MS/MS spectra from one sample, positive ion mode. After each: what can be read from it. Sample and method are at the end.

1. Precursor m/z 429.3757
123.081:33 135.082:39 137.098:62[C9H13O+] 149.097:132[C10H13O+] 159.117:32 163.113:169[C11H15O+] 165.092:999[C10H13O2+] 166.096:128 175.113:58[C12H15O+] 177.091:207[C11H13O2+] 178.094:32 179.106:36 191.107:174[C12H15O2+] 201.128:33 205.123:161[C13H17O2+] 219.139:78[C14H19O2+] 247.170:38 429.375:101[precursor]
Result: Ion formula probably C29H49O2+. This scan alone may not settle the call. Elutes at 604 s.
Candidates for C29H48O2 [M+H]+, with the chance of each: C=C(C)CCCC(C)CCCC(C)CCCC1(C)CCc2c(C)c(O)c(C)c(C)c2O1 0.28; none of these 0.72

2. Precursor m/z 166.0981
77.040:47[C6H5+ loss of C2H7N3O] 83.061:115[C4H7N2+ loss of C4H5NO] 91.056:34 103.056:122 105.071:372 106.074:104 107.058:68 120.078:34 123.088:41 124.087:999[C6H10N3+ loss of C2H2O] 125.089:93 164.088:31
Result: Ion formula probably C8H12N3O+. Elutes at 615 s.

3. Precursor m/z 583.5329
83.087:148[C6H11+] 95.087:137[C7H11+] 97.103:136[C7H13+] 111.080:127[C7H11O+] 121.102:163[C9H13+] 123.042:195 135.118:254[C10H15+] 149.133:169[C11H17+] 163.149:141[C12H19+] 167.144:125[C11H19O+] 177.164:171[C13H21+] 195.176:210[C13H23O+] 247.243:560[C18H31+] 248.247:163 265.254:999[C18H33O+] 266.258:259 283.263:388[C18H35O2+] 581.478:229
Result: Ion C36H71O5+, likely [M+H]+ of C36H70O5; structure open. This scan alone may not settle the call. Elutes at 621 s.
Candidates for C36H70O5 [M+H]+, with the chance of each: 12-(12-hydroxyoctadecanoyloxy)octadecanoic acid, CCCCCCC(O)CCCCCCCCCCC(=O)OC(CCCCCC)CCCCCCCCCCC(=O)O 0.11; 12-(7-hydroxyoctadecanoyloxy)octadecanoic acid, CCCCCCCCCCCC(O)CCCCCC(=O)OC(CCCCCC)CCCCCCCCCCC(=O)O 0.06; 18-(18-hydroxyoctadecanoyloxy)octadecanoic acid, O=C(O)CCCCCCCCCCCCCCCCCOC(=O)CCCCCCCCCCCCCCCCCO 0.04; 4-(12-hydroxyoctadecanoyloxy)octadecanoic acid, CCCCCCCCCCCCCCC(CCC(=O)O)OC(=O)CCCCCCCCCCC(O)CCCCCC 0.03; 12-hydroxyoctadecanoyl 12-hydroxyoctadecanoate, CCCCCCC(O)CCCCCCCCCCC(=O)OC(=O)CCCCCCCCCCC(O)CCCCCC 0.03; none of these 0.73

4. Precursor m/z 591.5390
95.087:384[C7H11+] 109.102:324[C8H13+] 111.118:249[C8H15+] 121.101:326[C9H13+] 123.043:500 123.081:286[C8H11O+] 135.118:404[C10H15+] 137.059:274[C8H9O2+] 149.133:471[C11H17+] 163.149:266[C12H19+] 197.077:263 236.237:227 247.243:999[C18H31+] 248.246:221 265.254:759[C18H33O+] 266.255:230 311.295:615[C20H39O2+] 578.587:333
Result: Ion formula probably C38H71O4+. This scan alone may not settle the call. Elutes at 624 s.

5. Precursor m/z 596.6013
95.085:93[C7H11+] 109.101:95[C8H13+] 123.043:103 123.081:70[C8H11O+] 181.084:64 209.080:68 226.254:90[C15H32N+] 238.255:444[C16H32N+] 239.259:77 256.265:791[C16H34NO+] 257.269:165 274.274:128[C16H36NO2+] 340.359:488[C22H46NO+] 341.363:86 560.578:94[C38H74NO+ loss of 2 H2O] 578.590:999[C38H76NO2+ loss of H2O] 579.594:493 580.601:76
Result: A weak lead: Cer 38:0;O2, C38H77NO3, [M+H]+. Elutes at 629 s.

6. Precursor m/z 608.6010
123.042:31 224.238:100[C15H30N+] 236.238:999[C16H30N+] 237.242:191 250.254:158[C17H32N+] 251.258:30 254.249:176[C16H32NO+] 264.270:48[C18H34N+] 590.590:54[C39H76NO2+ loss of H2O] 591.596:31
Result: A weak lead: Cer 39:1;O2, C39H77NO3, [M+H]+. Elutes at 629 s.

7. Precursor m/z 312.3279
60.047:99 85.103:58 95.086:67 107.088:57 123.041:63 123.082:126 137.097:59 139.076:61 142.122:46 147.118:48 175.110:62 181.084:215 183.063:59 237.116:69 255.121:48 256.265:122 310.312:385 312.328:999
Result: Ion C20H42NO+, likely [M+H]+ of C20H41NO; structure open. Elutes at 632 s.

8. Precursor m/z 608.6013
224.238:113[C15H30N+] 236.238:999[C16H30N+] 237.242:198 250.254:130[C17H32N+] 254.249:166[C16H32NO+] 255.252:32 264.270:30 590.591:43[C39H76NO2+ loss of H2O]
Result: A weak lead: Cer 39:1;O2, C39H77NO3, [M+H]+. Elutes at 635 s.

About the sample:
Source: Homo sapiens
MS platform: maXis
Study design: Preterm infants born to mothers with or without a history of asthma were followed in the NICU. Stool (FS) and breast milk feed (BMS) samples were profiled by untargeted LC-MS/MS to compare metabolomes between maternal asthma and control groups over the first weeks of life.
Preparation in this study: Stool swabs extracted in 1:9 water:ethanol overnight at -20 C; milk extracted with methanol (1:4), resuspended in 1:1 methanol:water. C18 UHPLC, Bruker maXis HD qToF, positive mode MS/MS.
Clinical group: preterm infant
Method: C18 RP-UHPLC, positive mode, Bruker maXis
Material: infant stool
Study: CMI - IPH - The Association Between Milk Feedings in the Preterm Population
